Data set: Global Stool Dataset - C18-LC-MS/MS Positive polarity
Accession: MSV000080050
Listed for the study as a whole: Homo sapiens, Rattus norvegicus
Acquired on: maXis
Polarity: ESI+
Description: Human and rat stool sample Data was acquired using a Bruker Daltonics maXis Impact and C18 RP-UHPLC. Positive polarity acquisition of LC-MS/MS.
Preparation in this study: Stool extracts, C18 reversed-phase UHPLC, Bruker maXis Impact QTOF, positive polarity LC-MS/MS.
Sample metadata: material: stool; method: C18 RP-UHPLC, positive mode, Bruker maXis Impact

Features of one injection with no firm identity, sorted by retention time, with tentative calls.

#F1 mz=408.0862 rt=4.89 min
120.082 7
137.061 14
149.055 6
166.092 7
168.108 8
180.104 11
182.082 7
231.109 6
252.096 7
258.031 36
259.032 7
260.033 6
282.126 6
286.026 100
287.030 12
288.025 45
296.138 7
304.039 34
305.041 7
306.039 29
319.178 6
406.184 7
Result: C19H19ClNO7+; most likely C19H18ClNO7 as [M+H]+. No structure assigned. A better scan would help confirm this.
Possible structures for C19H18ClNO7 [M+H]+ (probability): CCOC(=O)c1c(COCC(=O)O)nc(C)c(C(=O)O)c1-c1ccccc1Cl: 0.36; none of these: 0.64

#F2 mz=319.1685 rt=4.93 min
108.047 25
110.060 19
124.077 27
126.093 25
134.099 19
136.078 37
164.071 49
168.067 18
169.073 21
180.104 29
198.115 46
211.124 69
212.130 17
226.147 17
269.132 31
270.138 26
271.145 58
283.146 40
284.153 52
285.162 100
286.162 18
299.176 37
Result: Losses from the precursor: 2 H2O to 283.146. Tentative formulas, best first: C14H27N2O4S+ (83% of fragment height).

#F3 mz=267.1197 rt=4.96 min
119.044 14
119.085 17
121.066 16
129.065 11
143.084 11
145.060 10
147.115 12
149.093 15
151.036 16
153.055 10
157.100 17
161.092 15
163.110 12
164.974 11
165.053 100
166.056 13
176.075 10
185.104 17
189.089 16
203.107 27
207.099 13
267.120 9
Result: Losses from the precursor: C2H4O2 to 207.099.

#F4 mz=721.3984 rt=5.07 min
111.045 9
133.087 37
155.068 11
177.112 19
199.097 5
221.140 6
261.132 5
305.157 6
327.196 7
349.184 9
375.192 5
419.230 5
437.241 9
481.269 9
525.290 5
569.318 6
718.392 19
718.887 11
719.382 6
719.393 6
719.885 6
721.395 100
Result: Ion formula probably C43H53N4O6+. A better scan would help confirm this.

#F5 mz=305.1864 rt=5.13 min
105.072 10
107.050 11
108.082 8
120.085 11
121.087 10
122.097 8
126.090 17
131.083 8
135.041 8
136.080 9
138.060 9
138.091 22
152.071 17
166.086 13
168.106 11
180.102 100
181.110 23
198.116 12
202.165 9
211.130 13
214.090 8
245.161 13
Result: Peaks explained: 180.102 C10H14NO2+, 138.091 C8H12NO+. C17H25N2O3+; most likely C17H24N2O3 as [M+H]+. No structure assigned.

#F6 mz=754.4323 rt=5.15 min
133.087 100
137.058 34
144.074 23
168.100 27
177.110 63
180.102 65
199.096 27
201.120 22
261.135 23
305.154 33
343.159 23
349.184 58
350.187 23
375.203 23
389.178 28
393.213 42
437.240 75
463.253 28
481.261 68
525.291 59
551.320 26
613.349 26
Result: Tentative formulas, best first: C39H64NO13+ (100% of fragment height).

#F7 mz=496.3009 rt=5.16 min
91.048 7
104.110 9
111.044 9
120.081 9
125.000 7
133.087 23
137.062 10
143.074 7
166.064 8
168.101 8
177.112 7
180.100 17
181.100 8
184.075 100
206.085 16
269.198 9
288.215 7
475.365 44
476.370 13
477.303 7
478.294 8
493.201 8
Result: Main product ions: 184.075 C12H10NO+, 133.087 C6H13O3+. Ion formula probably C23H47NO8P+.

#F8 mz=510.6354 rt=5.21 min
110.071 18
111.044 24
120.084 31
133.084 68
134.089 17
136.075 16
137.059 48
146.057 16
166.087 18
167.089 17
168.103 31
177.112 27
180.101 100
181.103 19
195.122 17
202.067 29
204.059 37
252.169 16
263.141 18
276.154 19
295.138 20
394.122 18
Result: Small ions: 168.103 C9H14NO2+.

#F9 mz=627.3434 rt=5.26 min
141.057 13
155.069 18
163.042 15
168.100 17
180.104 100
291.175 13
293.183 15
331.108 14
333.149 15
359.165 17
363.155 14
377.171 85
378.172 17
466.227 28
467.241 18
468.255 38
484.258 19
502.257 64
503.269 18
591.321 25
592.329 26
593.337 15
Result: Losses from the precursor: 2 H2O to 591.321. Ion formula probably C33H47N4O8+. A better scan would help confirm this.

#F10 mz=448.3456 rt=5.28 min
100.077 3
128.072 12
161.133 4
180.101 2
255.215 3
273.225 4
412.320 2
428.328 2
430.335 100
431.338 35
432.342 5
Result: Losses from the precursor: H2O to 430.335. The ion is C27H46NO4+. A better scan would help confirm this.

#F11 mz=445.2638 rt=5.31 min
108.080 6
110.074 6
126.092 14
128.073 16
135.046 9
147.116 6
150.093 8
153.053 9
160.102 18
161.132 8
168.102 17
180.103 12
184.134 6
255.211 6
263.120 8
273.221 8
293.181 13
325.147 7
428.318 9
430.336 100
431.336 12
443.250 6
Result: Small ions: 161.132 C12H17+, 147.116 C11H15+, 126.092 C7H12NO+.

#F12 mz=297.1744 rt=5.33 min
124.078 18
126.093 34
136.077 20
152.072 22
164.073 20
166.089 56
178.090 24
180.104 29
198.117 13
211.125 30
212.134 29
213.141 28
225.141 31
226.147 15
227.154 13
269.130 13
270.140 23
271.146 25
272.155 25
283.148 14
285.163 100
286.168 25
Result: Unassigned.

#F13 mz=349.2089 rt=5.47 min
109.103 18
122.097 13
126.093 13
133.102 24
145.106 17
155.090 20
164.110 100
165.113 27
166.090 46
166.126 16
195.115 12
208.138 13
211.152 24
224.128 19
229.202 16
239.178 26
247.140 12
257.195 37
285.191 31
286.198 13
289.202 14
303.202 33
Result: Losses from the precursor: CH2O2 to 303.202, CH2O2 + H2O to 285.191. Small ions: 133.102 C10H13+, 122.097 C8H12N+.

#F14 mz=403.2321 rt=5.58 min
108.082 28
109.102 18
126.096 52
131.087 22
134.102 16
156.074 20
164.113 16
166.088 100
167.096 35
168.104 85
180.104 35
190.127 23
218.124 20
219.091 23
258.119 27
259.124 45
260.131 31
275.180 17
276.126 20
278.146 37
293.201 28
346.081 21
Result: Small ions: 109.102 C8H13+.

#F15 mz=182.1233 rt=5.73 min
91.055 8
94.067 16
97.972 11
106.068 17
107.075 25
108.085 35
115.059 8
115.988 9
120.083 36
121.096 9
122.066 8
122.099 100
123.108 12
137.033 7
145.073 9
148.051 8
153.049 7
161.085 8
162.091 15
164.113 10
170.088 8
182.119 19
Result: Small ions: 121.096 C4H13N2O2+.

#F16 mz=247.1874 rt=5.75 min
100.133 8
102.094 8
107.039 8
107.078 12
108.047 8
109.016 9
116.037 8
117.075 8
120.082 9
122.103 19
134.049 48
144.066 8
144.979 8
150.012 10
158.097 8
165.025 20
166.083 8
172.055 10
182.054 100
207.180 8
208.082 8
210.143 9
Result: No annotation.

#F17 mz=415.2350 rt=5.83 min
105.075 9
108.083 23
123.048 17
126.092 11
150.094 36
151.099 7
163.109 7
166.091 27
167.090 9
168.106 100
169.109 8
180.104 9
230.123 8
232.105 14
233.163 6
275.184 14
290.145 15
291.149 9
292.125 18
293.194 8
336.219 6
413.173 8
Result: Small ions: 126.092 C7H12NO+.

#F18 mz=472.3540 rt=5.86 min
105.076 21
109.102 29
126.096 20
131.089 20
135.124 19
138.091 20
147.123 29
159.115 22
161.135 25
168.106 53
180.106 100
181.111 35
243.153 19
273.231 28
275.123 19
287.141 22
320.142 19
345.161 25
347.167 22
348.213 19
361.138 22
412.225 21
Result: Small ions: 147.123 C5H15N4O+.

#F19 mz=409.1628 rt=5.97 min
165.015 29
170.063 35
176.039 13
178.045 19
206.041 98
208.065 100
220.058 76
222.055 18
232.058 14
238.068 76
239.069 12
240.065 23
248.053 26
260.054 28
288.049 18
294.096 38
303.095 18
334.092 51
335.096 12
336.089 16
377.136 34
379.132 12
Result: Losses from the precursor: CH4O to 377.136. Tentative formulas, best first: C16H29N2O8S+ (96% of fragment height).

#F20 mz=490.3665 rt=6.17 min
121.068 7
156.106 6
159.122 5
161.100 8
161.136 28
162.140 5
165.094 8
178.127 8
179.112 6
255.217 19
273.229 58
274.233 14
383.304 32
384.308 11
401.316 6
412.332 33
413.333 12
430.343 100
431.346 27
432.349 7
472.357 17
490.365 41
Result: Losses from the precursor: H2O to 472.357, C2H4O2 to 430.343.

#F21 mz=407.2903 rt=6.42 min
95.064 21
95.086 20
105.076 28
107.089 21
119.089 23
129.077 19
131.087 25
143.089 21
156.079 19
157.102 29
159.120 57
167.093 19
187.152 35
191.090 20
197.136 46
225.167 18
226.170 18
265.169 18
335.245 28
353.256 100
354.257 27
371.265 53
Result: Losses from the precursor: 3 H2O to 353.256. Fragment formulas: 353.256 C23H33N2O+, 335.245 C23H31N2+. Ion formula probably C23H39N2O4+. Much of the strong signal is not assigned to this ion.

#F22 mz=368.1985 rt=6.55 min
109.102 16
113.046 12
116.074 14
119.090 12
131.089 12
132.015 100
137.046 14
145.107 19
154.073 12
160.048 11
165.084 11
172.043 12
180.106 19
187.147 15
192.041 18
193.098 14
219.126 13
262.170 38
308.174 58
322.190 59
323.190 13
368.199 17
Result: Small ions: 109.102 C8H13+.
